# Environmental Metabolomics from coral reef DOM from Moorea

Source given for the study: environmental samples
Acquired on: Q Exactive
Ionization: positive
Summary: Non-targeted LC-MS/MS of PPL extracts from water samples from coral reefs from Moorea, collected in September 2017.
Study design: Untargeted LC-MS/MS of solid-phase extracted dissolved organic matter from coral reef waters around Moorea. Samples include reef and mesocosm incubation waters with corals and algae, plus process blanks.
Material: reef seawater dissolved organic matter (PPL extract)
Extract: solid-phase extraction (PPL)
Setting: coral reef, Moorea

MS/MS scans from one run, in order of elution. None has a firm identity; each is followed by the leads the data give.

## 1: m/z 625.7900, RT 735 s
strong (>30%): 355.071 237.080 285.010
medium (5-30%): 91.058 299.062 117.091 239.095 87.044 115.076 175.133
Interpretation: Low-mass fragments fit 117.091 C6H13O2+, 115.076 C6H11O2+, 87.044 C4H7O2+. Formula: undetermined. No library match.

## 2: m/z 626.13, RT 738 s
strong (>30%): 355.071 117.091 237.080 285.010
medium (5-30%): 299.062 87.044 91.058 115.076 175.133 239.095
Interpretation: Low-mass fragments fit 117.091 C6H13O2+, 115.076 C6H11O2+, 87.044 C4H7O2+. Formula: undetermined. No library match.

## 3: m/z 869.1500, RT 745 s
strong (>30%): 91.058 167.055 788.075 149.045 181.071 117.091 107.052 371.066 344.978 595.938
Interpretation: Formula: undetermined. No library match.

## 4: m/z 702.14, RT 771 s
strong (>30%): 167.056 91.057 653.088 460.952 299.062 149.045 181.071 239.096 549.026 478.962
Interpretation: Formula: undetermined. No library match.

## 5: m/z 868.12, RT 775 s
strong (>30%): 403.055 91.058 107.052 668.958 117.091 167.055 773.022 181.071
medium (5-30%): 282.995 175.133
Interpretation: Low-mass fragments fit 117.091 C6H13O2+. Formula: undetermined. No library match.

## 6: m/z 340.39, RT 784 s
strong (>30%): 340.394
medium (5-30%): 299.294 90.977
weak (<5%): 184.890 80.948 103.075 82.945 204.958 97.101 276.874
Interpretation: Low-mass fragments fit 103.075 C5H11O2+, 97.101 C7H13+. Formula: undetermined. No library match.

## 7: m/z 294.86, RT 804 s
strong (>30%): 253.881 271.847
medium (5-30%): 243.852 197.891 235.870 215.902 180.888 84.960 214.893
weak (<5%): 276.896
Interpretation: Likely inorganic or metal-containing ion. Confidence 0.80.

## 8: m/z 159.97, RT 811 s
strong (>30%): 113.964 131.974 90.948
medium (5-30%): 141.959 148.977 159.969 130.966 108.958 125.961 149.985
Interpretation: Likely inorganic or metal-containing ion. Confidence 0.80.

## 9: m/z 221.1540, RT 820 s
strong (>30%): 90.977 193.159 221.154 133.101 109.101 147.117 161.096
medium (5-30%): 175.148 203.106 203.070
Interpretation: Low-mass fragments fit 147.117 C11H15+, 133.101 C10H13+, 109.101 C8H13+. Formula: undetermined. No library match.
